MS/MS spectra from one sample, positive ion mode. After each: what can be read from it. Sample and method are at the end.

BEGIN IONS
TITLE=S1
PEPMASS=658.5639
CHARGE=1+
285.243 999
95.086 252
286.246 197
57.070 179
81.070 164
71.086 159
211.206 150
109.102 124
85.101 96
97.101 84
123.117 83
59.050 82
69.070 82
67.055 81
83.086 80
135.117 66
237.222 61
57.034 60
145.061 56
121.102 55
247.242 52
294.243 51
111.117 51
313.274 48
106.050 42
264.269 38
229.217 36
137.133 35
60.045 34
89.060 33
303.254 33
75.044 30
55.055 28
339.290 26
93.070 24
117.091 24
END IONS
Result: C38H76NO7+; most likely C38H72O7 as [M+NH4]+. No structure assigned. Likely class: Glycerolipids. Confidence 0.77. RT 6.8 min.
Assigned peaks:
  m/z 313.274 C19H37O3+
  m/z 294.243 C18H32NO2+
  m/z 285.243 C17H33O3+
  m/z 247.242 C18H31+
  m/z 237.222 C16H29O+
  m/z 211.206 C14H27O+
  m/z 135.117 C10H15+
  m/z 123.117 C9H15+
  m/z 121.102 C9H13+
  m/z 111.117 C8H15+
  m/z 109.102 C8H13+
  m/z 97.101 C7H13+
  m/z 95.086 C7H11+
  m/z 85.101 C6H13+
  m/z 83.086 C6H11+
  m/z 81.070 C6H9+
  m/z 71.086 C5H11+
  m/z 69.070 C5H9+
  m/z 67.055 C5H7+
  m/z 59.050 C3H7O+
  m/z 57.070 C4H9+
  m/z 57.034 C3H5O+

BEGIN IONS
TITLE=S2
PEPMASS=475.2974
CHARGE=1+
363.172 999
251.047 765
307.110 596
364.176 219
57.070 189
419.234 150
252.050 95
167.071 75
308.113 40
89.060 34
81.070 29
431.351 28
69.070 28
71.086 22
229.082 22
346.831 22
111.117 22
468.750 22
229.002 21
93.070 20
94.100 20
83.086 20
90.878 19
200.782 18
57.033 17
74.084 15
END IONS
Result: C28H44O4P+; most likely C28H43O4P as [M+H]+. No structure assigned. Likely class: Organic phosphoric acids and derivatives. Confidence 0.89. RT 6.8 min.
Possible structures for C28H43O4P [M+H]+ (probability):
  bis(2,4-ditert-butylphenyl) hydrogen phosphate, CC(C)(C)c1ccc(OP(=O)(O)Oc2ccc(C(C)(C)C)cc2C(C)(C)C)c(C(C)(C)C)c1, p=30%
  bis(2,6-ditert-butylphenyl) hydrogen phosphate, CC(C)(C)c1cccc(C(C)(C)C)c1OP(=O)(O)Oc1c(C(C)(C)C)cccc1C(C)(C)C, p=7%
  CC(C)(C)CC(C)(C)c1ccc(OP(=O)(O)Oc2ccc(C(C)(C)CC(C)(C)C)cc2)cc1, p=4%
  bis(3,5-ditert-butylphenyl) hydrogen phosphate, CC(C)(C)c1cc(OP(=O)(O)Oc2cc(C(C)(C)C)cc(C(C)(C)C)c2)cc(C(C)(C)C)c1, p=3%
  not listed, p=56%
Assigned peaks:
  m/z 419.234 C24H36O4P+ (loss of C4H8)
  m/z 363.172 C20H28O4P+ (loss of C8H16)
  m/z 307.110 C16H20O4P+ (loss of C12H24)
  m/z 251.047 C12H12O4P+
  m/z 57.070 C4H9+

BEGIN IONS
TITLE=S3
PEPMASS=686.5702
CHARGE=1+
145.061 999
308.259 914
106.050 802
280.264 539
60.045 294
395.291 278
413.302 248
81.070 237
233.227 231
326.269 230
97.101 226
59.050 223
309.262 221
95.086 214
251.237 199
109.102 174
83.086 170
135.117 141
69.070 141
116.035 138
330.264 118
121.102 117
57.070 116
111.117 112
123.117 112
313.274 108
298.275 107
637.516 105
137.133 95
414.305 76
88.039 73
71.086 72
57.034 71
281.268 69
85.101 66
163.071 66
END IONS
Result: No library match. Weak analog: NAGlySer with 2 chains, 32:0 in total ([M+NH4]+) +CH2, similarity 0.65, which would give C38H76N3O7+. Formula: undetermined. Fragments with one fitting formula: 145.061 C5H9N2O3+, 137.133 C10H17+, 135.117 C10H15+, 123.117 C9H15+, 121.102 C9H13+, 116.035 C4H6NO3+, 111.117 C8H15+, 109.102 C8H13+, 106.050 C3H8NO3+, 97.101 C7H13+, 95.086 C7H11+, 88.039 C3H6NO2+, 85.101 C6H13+, 83.086 C6H11+, 81.070 C6H9+, 71.086 C5H11+, 69.070 C5H9+, 60.045 C2H6NO+, 59.050 C3H7O+, 57.070 C4H9+, 57.034 C3H5O+. RT 6.8 min.

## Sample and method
Sample origin: Mus musculus
Acquired on: Q-Exactive
Material: feces
Title: assorted dataset
